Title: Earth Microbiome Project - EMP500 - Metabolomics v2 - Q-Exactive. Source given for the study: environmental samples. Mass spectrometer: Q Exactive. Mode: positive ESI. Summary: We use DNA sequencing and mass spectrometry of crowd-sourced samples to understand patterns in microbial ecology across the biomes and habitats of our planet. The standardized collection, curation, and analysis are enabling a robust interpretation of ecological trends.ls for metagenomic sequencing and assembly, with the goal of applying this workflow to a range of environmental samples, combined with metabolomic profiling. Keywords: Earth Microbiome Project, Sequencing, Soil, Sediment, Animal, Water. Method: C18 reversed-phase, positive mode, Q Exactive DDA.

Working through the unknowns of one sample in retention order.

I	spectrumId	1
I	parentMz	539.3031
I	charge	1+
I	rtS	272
441.3362;428 = C29H45O3+ loss of H2O4S
423.3247;662
405.3149;999
201.1273;449 = C14H17O+
189.1634;374 = C14H21+
135.1166;423
133.1010;363
121.1011;378
107.0855;357 = C8H11+
95.0855;457 = C7H11+
-> Tentative composition C29H47O7S+. (p = 0.82)

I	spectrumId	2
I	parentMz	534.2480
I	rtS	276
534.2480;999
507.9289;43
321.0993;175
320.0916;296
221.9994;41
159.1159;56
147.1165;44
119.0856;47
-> Small ions: 119.0856 C9H11+. Candidate ion formulas, none certain: C23H40N3O9S+, score 0.34. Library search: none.

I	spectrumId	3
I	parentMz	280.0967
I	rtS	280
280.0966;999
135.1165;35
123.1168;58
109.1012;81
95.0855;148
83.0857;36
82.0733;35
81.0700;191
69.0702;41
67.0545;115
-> Small ions: 95.0855 C7H11+, 83.0857 C6H11+, 81.0700 C6H9+, 69.0702 C5H9+, 67.0545 C5H7+. Candidate ion formulas, none certain: C17H14NO3+, score 0.87. The first would be C17H13NO3 as [M+H]+. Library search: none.

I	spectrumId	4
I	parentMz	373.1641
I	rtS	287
355.2627;999
285.1464;184
165.0545;783 = C9H9O3+
159.1164;205 = C12H15+
151.0390;470 = C8H7O3+
147.1168;201
133.1013;171
121.1011;168
107.0855;216 = C8H11+
81.0701;198 = C6H9+
-> Tentative composition C21H25O6+. (p = 0.85)

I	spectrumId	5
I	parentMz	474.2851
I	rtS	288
414.3361;999
385.3102;206
275.2006;328 = C18H27O2+
273.2208;731 = C19H29O+
255.2103;232 = C19H27+
161.1325;291 = C12H17+
159.1167;228 = C12H15+
107.0855;287 = C8H11+
105.0698;207 = C8H9+
93.0698;322 = C7H9+
-> Tentative composition C27H40NO6+. (p = 0.52)

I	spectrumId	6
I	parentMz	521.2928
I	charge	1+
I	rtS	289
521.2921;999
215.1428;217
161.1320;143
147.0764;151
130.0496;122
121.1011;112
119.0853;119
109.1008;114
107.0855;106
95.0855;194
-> Small ions: 161.1320 C12H17+, 147.0764 C5H11N2O3+, 130.0496 C5H8NO3+, 119.0853 C9H11+, 109.1008 C8H13+, 107.0855 C8H11+, 95.0855 C7H11+. Candidate ion formulas, none certain: C21H41N6O9+, score 0.20. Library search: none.

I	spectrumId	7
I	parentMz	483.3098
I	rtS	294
483.3098;999 = C30H43O5+ (precursor)
465.3002;408 = C30H41O4+ loss of H2O
391.2999;311 = C28H39O+ loss of C2H4O4
213.1636;308 = C16H21+
199.1476;462 = C15H19+
187.1479;348 = C14H19+
173.1321;530 = C13H17+
161.1320;299 = C12H17+
159.1167;609 = C12H15+
133.1011;300
-> Ion formula C30H43O5+; adduct and structure open. A better scan would help confirm this. (p = 0.94)

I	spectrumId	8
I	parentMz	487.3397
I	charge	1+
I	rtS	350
427.1746;999
217.1588;188 = C15H21O+
199.1476;208 = C15H19+
187.1484;320 = C14H19+
175.1481;287 = C13H19+
133.1012;257
121.1012;247
119.0856;217 = C9H11+
107.0854;242 = C8H11+
95.0856;325 = C7H11+
-> Ion formula C30H47O5+; adduct and structure open. A better scan would help confirm this. (p = 0.97)

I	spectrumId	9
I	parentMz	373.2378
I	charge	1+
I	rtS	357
373.2368;259 = C23H33O4+ (precursor)
355.2637;264
217.1223;198 = C14H17O2+
205.1218;285 = C13H17O2+
203.1069;237 = C13H15O2+
191.1065;999 = C12H15O2+
189.0909;408 = C12H13O2+
177.0910;522 = C11H13O2+
151.0753;571 = C9H11O2+
95.0854;151 = C7H11+
-> Likely formula C23H32O4 ([M+H]+, ion C23H33O4+). (p = 0.73).
Chance of each structure for C23H32O4 [M+H]+: 9'-carboxy-gamma-tocotrienol, CC(=CCCC1(C)CCc2cc(O)c(C)c(C)c2O1)CCC=C(C)C(=O)O (0.29); COc1cc(C)c2c(c1)CCC(C)(CCC=C(C)CC=CC(C)C(=O)O)O2 (0.18); COC(=O)C(C)=CCCC(C)=CCCC1(C)CCc2cc(O)cc(C)c2O1 (0.03); not listed (0.50)

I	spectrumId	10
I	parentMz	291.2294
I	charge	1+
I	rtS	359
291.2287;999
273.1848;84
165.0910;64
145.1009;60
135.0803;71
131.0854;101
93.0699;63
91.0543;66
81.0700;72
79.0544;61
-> Small ions: 91.0543 C7H7+, 81.0700 C6H9+, 79.0544 C6H7+. Commonly read as 91.0543 (benzyl or tropylium), though other structures fit. Formula: undetermined. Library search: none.

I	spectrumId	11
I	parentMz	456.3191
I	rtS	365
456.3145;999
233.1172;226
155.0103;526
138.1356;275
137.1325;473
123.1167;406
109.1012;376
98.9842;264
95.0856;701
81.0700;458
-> Tentative composition C29H43O4+. The selected precursor is its M+1 isotope peak. (p = 0.73)

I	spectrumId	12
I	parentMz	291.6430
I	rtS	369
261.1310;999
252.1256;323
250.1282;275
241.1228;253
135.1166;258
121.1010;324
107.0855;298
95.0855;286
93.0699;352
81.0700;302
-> Small ions: 81.0700 C6H9+. Formula: undetermined. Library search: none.

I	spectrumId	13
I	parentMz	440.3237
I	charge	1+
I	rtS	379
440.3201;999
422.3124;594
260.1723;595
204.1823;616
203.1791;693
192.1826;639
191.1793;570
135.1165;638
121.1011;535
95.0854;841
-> Ion formula C29H43O3+; adduct and structure open. The selected precursor is its M+1 isotope peak. (p = 0.96)

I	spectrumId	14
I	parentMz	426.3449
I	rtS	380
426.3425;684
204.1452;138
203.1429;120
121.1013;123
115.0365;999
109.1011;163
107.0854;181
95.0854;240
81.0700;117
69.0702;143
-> Tentative composition C29H45O2+. The selected precursor is its M+1 isotope peak. (p = 0.81)

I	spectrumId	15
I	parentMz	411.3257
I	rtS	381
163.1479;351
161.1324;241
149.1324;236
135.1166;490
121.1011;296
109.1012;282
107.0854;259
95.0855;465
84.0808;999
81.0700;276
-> Small ions: 163.1479 C12H19+, 161.1324 C12H17+, 149.1324 C11H17+, 109.1012 C8H13+, 107.0854 C8H11+, 95.0855 C7H11+, 84.0808 C5H10N+, 81.0700 C6H9+. Commonly read as 84.0808 (lysine or pipecolate immonium), though other structures fit. Formula: undetermined. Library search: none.

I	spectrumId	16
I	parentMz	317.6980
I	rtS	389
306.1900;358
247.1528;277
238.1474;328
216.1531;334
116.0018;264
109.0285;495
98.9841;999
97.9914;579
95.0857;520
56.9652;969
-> Small ions: 109.0285 C6H5O2+, 95.0857 C7H11+. Formula: undetermined. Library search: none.

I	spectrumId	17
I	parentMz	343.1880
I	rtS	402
343.1871;999 = C19H28NaO4+ (precursor)
135.1166;105
123.1168;120 = C9H15+
121.1011;104
109.1012;203 = C8H13+
107.0853;109 = C8H11+
95.0854;306 = C7H11+
83.0855;126 = C6H11+
81.0699;340 = C6H9+
67.0545;193 = C5H7+
-> Tentative composition C19H28NaO4+. (p = 0.61)

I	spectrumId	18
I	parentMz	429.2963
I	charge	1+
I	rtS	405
429.2961;999 = C25H42NaO4+ (precursor)
271.2052;43 = C19H27O+
205.1221;136 = C13H17O2+
191.1064;223 = C12H15O2+
177.0909;266 = C11H13O2+
151.0752;360 = C9H11O2+
135.0803;40 = C9H11O+
115.0365;187 = C3H8NaO3+
95.0855;67 = C7H11+
81.0699;76 = C6H9+
-> Tentative composition C25H42NaO4+. This ion alone may not settle the call. (p = 0.66)

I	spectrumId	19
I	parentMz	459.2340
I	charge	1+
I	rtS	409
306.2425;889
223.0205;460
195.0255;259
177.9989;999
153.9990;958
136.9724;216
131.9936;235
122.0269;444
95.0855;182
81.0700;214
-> Candidate ion formulas, none certain: C22H39N2O4S2+, score 0.66. The first would be C22H38N2O4S2 as [M+H]+. If C22H39N2O4S2+: main product ions: 306.2425 C19H32NO2+, 177.9989 C5H8NO2S2+, 153.9990 C3H8NO2S2+, 136.9724 C3H5O2S2+, 131.9936 C4H6NS2+, 122.0269 C3H8NO2S+, 95.0855 C7H11+, 81.0700 C6H9+. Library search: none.

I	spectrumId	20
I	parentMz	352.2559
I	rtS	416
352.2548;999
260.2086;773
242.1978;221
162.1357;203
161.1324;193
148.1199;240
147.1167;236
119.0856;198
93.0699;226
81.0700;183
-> Tentative composition C21H35O4+. The selected precursor is its M+1 isotope peak.

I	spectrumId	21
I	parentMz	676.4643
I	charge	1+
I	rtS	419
577.3939;120 = C31H53N4O6+ loss of C5H9NO
492.3426;575 = C27H46N3O5+
407.2900;763 = C23H39N2O4+
379.2954;80 = C22H39N2O3+
322.2373;999 = C19H32NO3+
294.2422;680 = C18H32NO2+
187.8964;44
186.9112;44
70.0654;494 = C4H8N+
58.0655;88 = C3H8N+
-> Tentative composition C36H62N5O7+. (p = 0.50)

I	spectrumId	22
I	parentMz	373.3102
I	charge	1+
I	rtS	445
373.3101;283 = C25H41O2+ (precursor)
177.0909;56 = C11H13O2+
163.0753;812 = C10H11O2+
149.0597;999 = C9H9O2+
123.0440;789 = C7H7O2+
97.1011;77 = C7H13+
83.0856;74 = C6H11+
71.0858;51 = C5H11+
69.0702;74 = C5H9+
57.0704;70 = C4H9+
-> Tentative composition C25H41O2+. A better scan would help confirm this. (p = 0.77)

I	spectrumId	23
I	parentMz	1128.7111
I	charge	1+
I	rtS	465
342.2386;194 = C17H32N3O4+
324.2274;100 = C17H30N3O3+
230.1018;99 = C10H16NO5+
213.1594;106 = C11H21N2O2+
201.1597;197 = C10H21N2O2+
183.1490;149 = C10H19N2O+
114.0912;171 = C6H12NO+
100.1121;621 = C6H14N+
88.0758;174 = C4H10NO+
86.0965;999 = C5H12N+
-> [M+H]+ of C54H97N9O16; a weak lead is Xylomyrocin K, CCC(C)C1NC(=O)C(C(C)C)NC(=O)C(C(C)C)N(C)C(=O)C(C(C)CC)NC(=O)C(C(C)O)N(C)C(=O)C(C(C)C)NC(=O)C(C(O)C(O)CO)OC(=O)C(CC(C)C)N(C)C(=O)C(C(C)CC)NC(=O)C(CO)NC1=O or something close to it. Likely class: Peptidomimetics. (p = 0.50)

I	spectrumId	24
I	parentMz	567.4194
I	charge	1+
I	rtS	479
567.4197;999 = C40H55O2+ (precursor)
221.1533;722 = C14H21O2+
165.0911;472 = C10H13O2+
157.1011;539 = C12H13+
145.1012;527
133.1009;667
121.1011;693
119.0855;542 = C9H11+
107.0855;488 = C8H11+
93.0699;512 = C7H9+
-> Likely formula C40H54O2 ([M+H]+, ion C40H55O2+). Likely class: Prenol lipids. (p = 0.79).
Chance of each structure for C40H54O2 [M+H]+: Diatoxanthin, CC(C#CC1=C(C)CC(O)CC1(C)C)=CC=CC(C)=CC=CC=C(C)C=CC=C(C)C=CC1=C(C)CC(O)CC1(C)C (0.07); CC(C#CC1=C(C)CCCC1(C)C)=CC=CC(C)=CC=CC=C(C)C=CC=C(C)C=CC12OC(CC1(C)C)CC2(C)O (in silico) (0.03); not listed (0.90)

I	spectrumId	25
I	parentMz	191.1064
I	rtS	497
191.1064;999 = C12H15O2+ (precursor)
176.0829;78 = C11H12O2+•
163.1115;136 = C11H15O+ loss of CO
145.1008;96
135.1167;173
132.9870;332
121.1010;226
109.1013;87 = C8H13+ loss of C4H2O2
107.0854;170 = C8H11+ loss of C4H4O2
95.0852;165 = C7H11+ loss of C5H4O2
-> Ion formula C12H15O2+; adduct and structure open. (p = 1.00)

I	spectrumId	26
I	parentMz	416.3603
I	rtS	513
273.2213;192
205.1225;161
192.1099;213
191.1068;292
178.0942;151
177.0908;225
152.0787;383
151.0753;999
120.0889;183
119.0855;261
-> Ion formula C28H47O2+; adduct and structure open. The selected precursor is its M+1 isotope peak. (p = 0.96)

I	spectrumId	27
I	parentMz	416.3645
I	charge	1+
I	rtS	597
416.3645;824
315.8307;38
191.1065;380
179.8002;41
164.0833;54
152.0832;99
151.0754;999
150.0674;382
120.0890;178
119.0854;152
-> Small ions: 151.0754 C9H11O2+, 119.0854 C9H11+. Formula: undetermined. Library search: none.

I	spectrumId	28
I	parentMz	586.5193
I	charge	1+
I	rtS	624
392.2350;58
379.1051;59
324.2888;190 = C20H38NO2+
306.2791;999 = C20H36NO+
225.2828;54
224.1864;59
102.9315;55
62.0605;386 = C2H8NO+
54.0302;43
-> Likely formula C38H67NO3 ([M+H]+, ion C38H68NO3+). Likely class: Fatty Acyls. (p = 0.89).
Chance of each structure for C38H67NO3 [M+H]+: CCCCCC=CCC=CCCCCCCCC(=O)NCCOC(=O)CCCCCCCC=CCC=CCCCCC (in silico) (0.17); CCCCCC=CCC=CCCCCCCCC(=O)N(CCO)C(=O)CCCCCCCC=CCC=CCCCCC (0.14); not listed (0.69)

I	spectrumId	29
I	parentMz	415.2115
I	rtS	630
334.1479;52
157.9448;51
119.0855;999 = C9H11+
110.0679;82
109.0646;96 = C7H9O+
97.0648;197 = C6H9O+
62.0641;46
-> Tentative composition C24H31O6+. (p = 0.86).
Chance of each structure: Schizandrin, COc1cc2c(c(OC)c1OC)-c1c(cc(OC)c(OC)c1OC)CC(C)(O)C(C)C2 as [M+H-H2O]+ (0.30); Dimethyldibenzylidene sorbitol, Cc1ccc(C2OC3COC(c4ccc(C)c(C)c4)OC3C(C(O)CO)O2)cc1C as [M+H]+ (0.08); not listed (0.62)
